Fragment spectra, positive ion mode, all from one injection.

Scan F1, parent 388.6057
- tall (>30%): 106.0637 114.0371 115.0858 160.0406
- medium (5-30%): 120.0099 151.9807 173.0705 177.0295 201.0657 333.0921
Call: Low-mass fragments fit 115.0858 C5H11N2O+, 106.0637 C7H8N+. Eluted at 170 s.

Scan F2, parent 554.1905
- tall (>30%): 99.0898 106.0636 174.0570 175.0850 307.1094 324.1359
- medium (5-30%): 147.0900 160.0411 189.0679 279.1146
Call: Low-mass fragments fit 147.0900 C9H11N2+, 99.0898 C5H11N2+. Eluted at 173 s.

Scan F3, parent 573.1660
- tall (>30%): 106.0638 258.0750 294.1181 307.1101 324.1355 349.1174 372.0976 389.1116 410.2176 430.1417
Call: Low-mass fragments fit 106.0638 C7H8N+. Eluted at 176 s.

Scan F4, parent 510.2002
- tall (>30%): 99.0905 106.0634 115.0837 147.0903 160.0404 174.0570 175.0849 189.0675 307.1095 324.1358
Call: Likely calcium adduct ion: CaC18H38N4O8S+. Eluted at 178 s.

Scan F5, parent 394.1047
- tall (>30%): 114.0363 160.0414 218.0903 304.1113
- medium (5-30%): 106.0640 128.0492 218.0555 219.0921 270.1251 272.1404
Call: C17H20N3O6S+; most likely C17H19N3O6S as [M+H]+. No structure assigned. Eluted at 187 s.
Assigned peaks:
- m/z 304.1113 C15H18N3O2S+ loss of C2H2O4
- m/z 218.0903 C11H12N3O2+
- m/z 160.0414 C6H10NO2S+
- m/z 128.0492 C9H6N+
- m/z 114.0363 C5H8NS+
- m/z 106.0640 C7H8N+

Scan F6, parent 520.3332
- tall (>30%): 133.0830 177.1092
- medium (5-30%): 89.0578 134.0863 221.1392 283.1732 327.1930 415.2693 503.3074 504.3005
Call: Ion formula C22H50NO12+; adduct and structure open. This ion alone may not settle the call. Much of the strong signal is not assigned to this ion. Eluted at 191 s.

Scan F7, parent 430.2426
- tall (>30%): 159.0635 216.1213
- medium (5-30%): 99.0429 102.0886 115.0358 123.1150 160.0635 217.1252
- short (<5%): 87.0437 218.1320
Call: [M+H]+ of C21H35NO8, probably COC(=O)CCC(=O)OCCN1C(C)(C)CC(OC(=O)CCC(=O)OC)CC1(C)C. Likely class: Carboxylic acids and derivatives. Eluted at 202 s.
Assigned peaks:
- m/z 216.1213 C10H18NO4+
- m/z 159.0635 C7H11O4+ (*CCOC(=O)CCC(=O)OC)
- m/z 123.1150 C9H15+
- m/z 99.0429 C5H7O2+
Chance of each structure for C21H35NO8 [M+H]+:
- 0.77 COC(=O)CCC(=O)OCCN1C(C)(C)CC(OC(=O)CCC(=O)OC)CC1(C)C
- 0.23 not listed

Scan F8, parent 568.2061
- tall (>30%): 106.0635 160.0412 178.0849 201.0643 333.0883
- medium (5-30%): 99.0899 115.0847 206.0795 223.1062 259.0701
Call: Ion formula probably C24H34N5O9S+. Eluted at 204 s.
Assigned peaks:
- m/z 223.1062 C11H15N2O3+
- m/z 206.0795 C11H12NO3+
- m/z 178.0849 C10H12NO2+
- m/z 160.0412 C6H10NO2S+
- m/z 106.0635 C7H8N+
- m/z 99.0899 C5H11N2+

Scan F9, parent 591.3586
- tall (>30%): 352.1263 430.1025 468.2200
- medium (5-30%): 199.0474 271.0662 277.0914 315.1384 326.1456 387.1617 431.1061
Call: Ion formula probably C26H55O14+. A better scan would help confirm this. Much of the strong signal is not assigned to this ion. Eluted at 205 s.

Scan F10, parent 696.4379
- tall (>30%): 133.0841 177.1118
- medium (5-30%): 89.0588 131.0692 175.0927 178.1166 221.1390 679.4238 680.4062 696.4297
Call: [M+NH4]+ of C30H62O16; best candidate, uncertain: HO-PEG15-OH, OCCOCCOCCOCCOCCOCCOCCOCCOCCOCCOCCOCCOCCOCCOCCO. A better scan would help confirm this. Eluted at 212 s.
Assigned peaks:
- m/z 696.4297 precursor
- m/z 680.4062 C29H62NO16+ loss of CH4
- m/z 221.1390 C13H19NO2+•
- m/z 177.1118 C8H17O4+
- m/z 133.0841 C6H13O3+
- m/z 131.0692 C6H11O3+
- m/z 89.0588 C4H9O2+
Chance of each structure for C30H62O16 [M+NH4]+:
- 0.67 HO-PEG15-OH, OCCOCCOCCOCCOCCOCCOCCOCCOCCOCCOCCOCCOCCOCCOCCO
- 0.33 not listed

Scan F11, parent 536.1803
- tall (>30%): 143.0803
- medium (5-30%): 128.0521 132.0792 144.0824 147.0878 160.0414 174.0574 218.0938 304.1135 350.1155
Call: [M+H]+ of C23H29N5O8S; a weak lead is CCN1CCN(C(=O)NC(C(=O)NC(C(=O)O)C2NC(C(=O)O)C(C)(C)S2)c2ccccc2)C(=O)C1=O or something close to it. Likely class: Carboxylic acids and derivatives. Eluted at 223 s.
Assigned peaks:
- m/z 174.0574 C7H12NO2S+
- m/z 160.0414 C6H10NO2S+
- m/z 143.0803 C6H11N2O2+
- m/z 132.0792 C9H10N+
- m/z 128.0521 C6H10NS+
Chance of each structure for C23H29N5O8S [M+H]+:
- 0.69 CCN1CCN(C(=O)NC(C(=O)NC(C(=O)O)C2NC(C(=O)O)C(C)(C)S2)c2ccccc2)C(=O)C1=O
- 0.31 not listed

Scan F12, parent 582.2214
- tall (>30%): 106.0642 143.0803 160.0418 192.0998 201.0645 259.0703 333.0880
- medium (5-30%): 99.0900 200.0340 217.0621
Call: C25H36N5O9S+; most likely C25H35N5O9S as [M+H]+. No structure assigned. Eluted at 223 s.
Assigned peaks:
- m/z 200.0340 C11H6NO3+
- m/z 192.0998 C11H14NO2+
- m/z 160.0418 C6H10NO2S+
- m/z 143.0803 C6H11N2O2+
- m/z 106.0642 C7H8N+
- m/z 99.0900 C5H11N2+
Chance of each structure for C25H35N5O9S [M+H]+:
- 0.15 CCOC(=O)C(NC(=O)C(NC(=O)NCCN(CC)C(=O)C(=O)O)c1ccccc1)C1NC(C(=O)O)C(C)(C)S1 (in silico)
- 0.85 not listed

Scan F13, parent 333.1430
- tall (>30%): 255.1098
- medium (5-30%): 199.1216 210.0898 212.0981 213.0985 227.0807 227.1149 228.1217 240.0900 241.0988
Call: C17H21N2O5+; most likely C17H20N2O5 as [M+H]+. No structure assigned. Eluted at 227 s.
Assigned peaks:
- m/z 255.1098 C15H15N2O2+ loss of C2H6O3
- m/z 228.1217 C11H18NO4+
- m/z 227.1149 C14H15N2O+
- m/z 227.0807 C13H11N2O2+
- m/z 213.0985 C10H15NO4+•
- m/z 210.0898 C14H12NO+
- m/z 199.1216 C13H15N2+

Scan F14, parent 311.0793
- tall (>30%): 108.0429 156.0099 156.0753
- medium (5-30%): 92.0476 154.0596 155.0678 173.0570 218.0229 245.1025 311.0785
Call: [M+H]+ of C12H14N4O4S, probably Sulfadimethoxine, COc1cc(NS(=O)(=O)c2ccc(N)cc2)nc(OC)n1. Likely class: Benzene and substituted derivatives. Eluted at 228 s.
Assigned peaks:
- m/z 311.0785 precursor
- m/z 245.1025 C12H13N4O2+ loss of H2O2S
- m/z 218.0229 C6H8N3O4S+ (*S(=O)(=O)Nc1cc(OC)nc(OC)n1)
- m/z 173.0570 C9H7N3O+•
- m/z 156.0753 C6H10N3O2+ (*Nc1cc(OC)nc(OC)n1)
- m/z 156.0099 C6H6NO2S+ (*S(=O)(=O)c1ccc(N)cc1)
- m/z 154.0596 C6H8N3O2+ (*Nc1cc(OC)nc(OC)n1)
- m/z 108.0429 C6H6NO+
- m/z 92.0476 C6H6N+ (*c1ccc(N)cc1)
Chance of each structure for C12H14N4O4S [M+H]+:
- 0.79 Sulfadimethoxine, COc1cc(NS(=O)(=O)c2ccc(N)cc2)nc(OC)n1
- 0.09 sulphamoprine, COc1cc(OC)nc(NS(=O)(=O)c2ccc(N)cc2)n1
- 0.05 Sulfadoxine, COc1ncnc(NS(=O)(=O)c2ccc(N)cc2)c1OC
- 0.07 not listed

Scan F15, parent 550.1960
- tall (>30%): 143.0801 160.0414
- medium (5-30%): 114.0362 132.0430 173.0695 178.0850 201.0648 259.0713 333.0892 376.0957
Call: [M+H]+ of C24H31N5O8S; a weak lead is CCN1CCN(C(=O)NC(C(=O)NC(C(=O)OC)C2NC(C(=O)O)C(C)(C)S2)c2ccccc2)C(=O)C1=O or something close to it. Eluted at 254 s.
Assigned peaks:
- m/z 178.0850 C10H12NO2+
- m/z 173.0695 C10H9N2O+
- m/z 160.0414 C6H10NO2S+
- m/z 143.0801 C6H11N2O2+
- m/z 132.0430 C8H6NO+
- m/z 114.0362 C5H8NS+
Chance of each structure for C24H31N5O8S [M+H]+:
- 0.64 CCN1CCN(C(=O)NC(C(=O)NC(C(=O)OC)C2NC(C(=O)O)C(C)(C)S2)c2ccccc2)C(=O)C1=O
- 0.36 not listed

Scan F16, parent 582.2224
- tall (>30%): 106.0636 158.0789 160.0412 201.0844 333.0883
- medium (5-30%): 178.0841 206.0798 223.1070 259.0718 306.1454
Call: Ion formula probably C25H36N5O9S+. Eluted at 256 s.
Assigned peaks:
- m/z 223.1070 C11H15N2O3+
- m/z 206.0798 C11H12NO3+
- m/z 201.0844 C8H13N2O4+
- m/z 178.0841 C10H12NO2+
- m/z 160.0412 C6H10NO2S+
- m/z 106.0636 C7H8N+

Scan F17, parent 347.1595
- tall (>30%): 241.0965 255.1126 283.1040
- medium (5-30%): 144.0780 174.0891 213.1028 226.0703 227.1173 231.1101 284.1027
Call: Ion formula probably C18H23N2O5+. Eluted at 265 s.
Assigned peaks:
- m/z 284.1027 C17H16O4+•
- m/z 283.1040 C16H15N2O3+ loss of C2H8O2
- m/z 255.1126 C15H15N2O2+ loss of C3H8O3
- m/z 241.0965 C14H13N2O2+
- m/z 231.1101 C13H15N2O2+
- m/z 227.1173 C14H15N2O+
- m/z 226.0703 C10H12NO5+
- m/z 174.0891 C11H12NO+

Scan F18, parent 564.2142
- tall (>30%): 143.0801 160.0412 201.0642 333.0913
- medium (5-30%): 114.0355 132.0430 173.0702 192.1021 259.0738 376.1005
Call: C25H34N5O8S+; most likely C25H33N5O8S as [M+H]+. No structure assigned. Eluted at 269 s.
Assigned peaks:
- m/z 173.0702 C10H9N2O+
- m/z 160.0412 C6H10NO2S+
- m/z 143.0801 C6H11N2O2+
- m/z 132.0430 C8H6NO+
- m/z 114.0355 C5H8NS+
Chance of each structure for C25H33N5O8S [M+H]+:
- 0.22 CCOC(=O)C(NC(=O)C(NC(=O)N1CCN(CC)C(=O)C1=O)c1ccccc1)C1NC(C(=O)O)C(C)(C)S1 (in silico)
- 0.78 not listed

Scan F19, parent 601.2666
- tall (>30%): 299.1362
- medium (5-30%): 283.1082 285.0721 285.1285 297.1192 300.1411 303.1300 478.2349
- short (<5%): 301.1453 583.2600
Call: C33H37N4O7+; most likely C33H36N4O7 as [M+H]+. No structure assigned. A better scan would help confirm this. Eluted at 276 s.
Assigned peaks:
- m/z 478.2349 C32H32NO3+
- m/z 303.1300 C16H19N2O4+
- m/z 299.1362 C17H19N2O3+
- m/z 285.1285 C12H19N3O5+•
Chance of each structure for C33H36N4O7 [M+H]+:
- 0.04 C=CC1=C(C)C(=Cc2[nH]c(Cc3[nH]c(C=C4NC(=O)C(C)=C4C=C)c(C)c3CCC(=O)O)c(CCC(=O)O)c2C)[NH+]([O-])C1=O
- 0.03 C=CC1=C(C)C(=Cc2[nH]c(Cc3[nH]c(C4OC45NC(=O)C(C)=C5C=C)c(C)c3CCC(=O)O)c(CCC(=O)O)c2C)NC1=O
- 0.03 C=CC1=C(C)C(=Cc2[nH]c(Cc3[nH]c(C=C4NC(=O)C(C)=C4C4CO4)c(C)c3CCC(=O)O)c(CCC(=O)O)c2C)NC1=O (in silico)
- 0.90 not listed

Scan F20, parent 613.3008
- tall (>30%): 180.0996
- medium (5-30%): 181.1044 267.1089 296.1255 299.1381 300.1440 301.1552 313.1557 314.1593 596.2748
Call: C35H41N4O6+; most likely C35H40N4O6 as [M+H]+. No structure assigned. Eluted at 281 s.
Assigned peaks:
- m/z 596.2748 C35H38N3O6+ loss of NH3
- m/z 313.1557 C23H21O+
- m/z 301.1552 C22H21O+
- m/z 299.1381 C17H19N2O3+
- m/z 296.1255 C18H18NO3+
- m/z 267.1089 C16H15N2O2+
- m/z 180.0996 C10H14NO2+
Chance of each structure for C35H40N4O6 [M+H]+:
- 0.47 C=CC1=C(C)C(=Cc2[nH]c(Cc3[nH]c(C=C4NC(=O)C(C)=C4C=C)c(C)c3CCC(=O)OC)c(CCC(=O)OC)c2C)NC1=O
- 0.07 C=CC1=C(C)C(=O)NC1=Cc1[nH]c(Cc2[nH]c(C=C3NC(=O)C(C)=C3C=C)c(C)c2CCC(=O)OC)c(CCC(=O)OC)c1C
- 0.46 not listed

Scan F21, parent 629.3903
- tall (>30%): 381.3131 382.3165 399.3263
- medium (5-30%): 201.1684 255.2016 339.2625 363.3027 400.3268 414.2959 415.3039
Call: Ion formula C33H57O11+; adduct and structure open. A better scan would help confirm this. Eluted at 296 s.

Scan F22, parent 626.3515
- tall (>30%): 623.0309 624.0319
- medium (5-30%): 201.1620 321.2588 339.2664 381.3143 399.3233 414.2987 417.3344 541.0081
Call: Ion formula probably C32H52NO11+. Much of the strong signal is not assigned to this ion. Eluted at 297 s.

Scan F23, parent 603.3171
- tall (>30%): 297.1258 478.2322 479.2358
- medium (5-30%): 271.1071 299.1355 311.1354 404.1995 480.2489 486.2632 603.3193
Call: C34H43N4O6+; most likely C34H42N4O6 as [M+H]+. No structure assigned. Eluted at 301 s.
Assigned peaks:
- m/z 603.3193 precursor
- m/z 486.2632 C31H36NO4+
- m/z 311.1354 C18H19N2O3+
- m/z 299.1355 C17H19N2O3+
- m/z 297.1258 C22H17O+
- m/z 271.1071 C15H15N2O3+
Chance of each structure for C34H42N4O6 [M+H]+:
- 0.16 C=CC1=C(C)C(Cc2[nH]c(C=C3N=C(CC4NC(=O)C(C)C4=CC)C(C)=C3CCC(=O)O)c(CCC(=O)OC)c2C)NC1=O
- 0.84 not listed

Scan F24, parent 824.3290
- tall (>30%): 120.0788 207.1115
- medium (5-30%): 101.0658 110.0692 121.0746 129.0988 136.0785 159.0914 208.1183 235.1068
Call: Low-mass fragments fit 121.0746 C7H9N2+. Eluted at 303 s.

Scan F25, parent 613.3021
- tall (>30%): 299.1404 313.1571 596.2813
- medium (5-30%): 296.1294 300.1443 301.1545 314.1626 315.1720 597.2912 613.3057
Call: C35H41N4O6+; most likely C35H40N4O6 as [M+H]+. No structure assigned. Eluted at 304 s.
Assigned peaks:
- m/z 315.1720 C23H23O+
- m/z 313.1571 C23H21O+
- m/z 299.1404 C22H19O+
- m/z 296.1294 C21H16N2+•
Chance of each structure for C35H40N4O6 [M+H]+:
- 0.37 C=CC1=C(C)C(=Cc2[nH]c(Cc3[nH]c(C=C4NC(=O)C(C)=C4C=C)c(C)c3CCC(=O)OC)c(CCC(=O)OC)c2C)NC1=O
- 0.07 C=CC1=C(C)C(=O)NC1=Cc1[nH]c(Cc2[nH]c(C=C3NC(=O)C(C)=C3C=C)c(C)c2CCC(=O)OC)c(CCC(=O)OC)c1C
- 0.56 not listed

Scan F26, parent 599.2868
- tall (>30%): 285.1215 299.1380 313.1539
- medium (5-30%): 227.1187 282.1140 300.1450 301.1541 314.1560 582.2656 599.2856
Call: Ion formula C34H39N4O6+; adduct and structure open. A better scan would help confirm this. Eluted at 306 s.
Assigned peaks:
- m/z 599.2856 precursor
- m/z 299.1380 C17H19N2O3+
- m/z 285.1215 C16H17N2O3+
- m/z 282.1140 C20H14N2+•

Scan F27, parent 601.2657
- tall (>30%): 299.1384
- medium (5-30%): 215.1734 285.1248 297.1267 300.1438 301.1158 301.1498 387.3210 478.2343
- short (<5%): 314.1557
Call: Ion formula probably C33H37N4O7+. Likely class: Tetrapyrroles and derivatives. Eluted at 308 s.
Assigned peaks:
- m/z 478.2343 C32H32NO3+
- m/z 301.1158 C16H17N2O4+
- m/z 297.1267 C22H17O+
- m/z 285.1248 C21H17O+
- m/z 215.1734 C11H23N2O2+
Chance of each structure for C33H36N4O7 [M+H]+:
- 0.06 C=CC1=C(C)C(=Cc2[nH]c(Cc3[nH]c(C=C4NC(=O)C(C)=C4C=C)c(C)c3CCC(=O)O)c(CCC(=O)O)c2C)N(O)C1=O
- 0.05 C=CC1=C(C)C(=Cc2[nH]c(CC3=C(CCC(=O)O)C4(C)OC5(C=C4N3)NC(=O)C(C)=C5C=C)c(CCC(=O)O)c2C)NC1=O
- 0.04 C=CC1=C(C)C(=Cc2[nH]c(Cc3[nH]c(C=C4NC(=O)C(C)=C4C=C)c(C)c3CCC(=O)O)c(CCC(=O)O)c2C)[NH+]([O-])C1=O
- 0.85 not listed

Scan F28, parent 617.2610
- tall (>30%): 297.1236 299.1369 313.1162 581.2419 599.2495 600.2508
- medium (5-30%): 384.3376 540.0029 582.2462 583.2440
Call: Ion formula probably C33H37N4O8+. A better scan would help confirm this. Eluted at 313 s.
Assigned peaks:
- m/z 599.2495 C33H35N4O7+ loss of H2O
- m/z 313.1162 C17H17N2O4+
- m/z 299.1369 C17H19N2O3+

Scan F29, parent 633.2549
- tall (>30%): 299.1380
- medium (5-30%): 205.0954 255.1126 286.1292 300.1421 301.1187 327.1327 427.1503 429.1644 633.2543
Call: Ion formula probably C33H37N4O9+. Eluted at 314 s.
Assigned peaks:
- m/z 633.2543 precursor
- m/z 427.1503 C27H23O5+
- m/z 327.1327 C18H19N2O4+
- m/z 301.1187 C21H17O2+
- m/z 299.1380 C17H19N2O3+
- m/z 255.1126 C15H15N2O2+
- m/z 205.0954 C11H13N2O2+

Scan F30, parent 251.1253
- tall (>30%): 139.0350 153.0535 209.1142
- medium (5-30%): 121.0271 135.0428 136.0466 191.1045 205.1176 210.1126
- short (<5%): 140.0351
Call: C14H19O4+; most likely C14H18O4 as [M+H]+. No structure assigned. Eluted at 324 s.
Assigned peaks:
- m/z 209.1142 C12H17O3+ loss of C2H2O
- m/z 191.1045 C12H15O2+ loss of C2H4O2
- m/z 153.0535 C8H9O3+ loss of C6H10O
- m/z 135.0428 C8H7O2+
- m/z 121.0271 C7H5O2+

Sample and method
Species: Homo sapiens
Mass spectrometer: maXis
Material: plasma
Project: S aureus infection biomarkers
